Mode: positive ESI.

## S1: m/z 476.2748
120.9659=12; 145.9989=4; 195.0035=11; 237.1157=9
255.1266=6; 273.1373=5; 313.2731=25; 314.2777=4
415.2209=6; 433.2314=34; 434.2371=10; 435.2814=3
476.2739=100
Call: A weak lead: LPE 16:0, C21H44NO7P, [M+Na]+. Retention 700 s.
Peak assignments: m/z 145.9989 C4H5NO3P+ | m/z 313.2731 C19H37O3+ (C2H7NNaO4P lost) | m/z 415.2209 C19H37NaO6P+ (C2H7NO lost) | m/z 433.2314 C19H39NaO7P+ (C2H5N lost) | m/z 476.2739 C21H44NNaO7P+ precursor

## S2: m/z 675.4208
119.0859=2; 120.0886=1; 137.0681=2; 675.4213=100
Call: Tentative composition C40H60NaO7+. Another ion of the same compound would help confirm this. Retention 1172 s.

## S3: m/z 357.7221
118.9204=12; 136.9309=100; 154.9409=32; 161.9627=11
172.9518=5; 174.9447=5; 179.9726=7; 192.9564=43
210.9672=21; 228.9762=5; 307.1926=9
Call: Reads as inorganic or metal-containing ion. Retention 1375 s.

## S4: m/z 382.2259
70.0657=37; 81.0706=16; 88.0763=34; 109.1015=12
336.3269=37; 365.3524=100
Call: Small ions: 109.1015 C8H13+, 88.0763 C4H10NO+, 81.0706 C6H9+, 70.0657 C4H8N+. Often a marker: 70.0657 (proline immonium); isomers are possible. Formula: undetermined. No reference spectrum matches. Retention 746 s.

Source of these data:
Source: Burkholderia
MS platform: impact
Preparation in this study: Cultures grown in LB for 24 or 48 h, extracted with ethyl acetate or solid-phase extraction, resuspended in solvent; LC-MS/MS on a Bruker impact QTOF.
Run details: medium: LB; strain: Burkholderia thailandensis E264; extract: ethyl acetate; time: 48 h
Study: Burkholderia trimethoprim LB
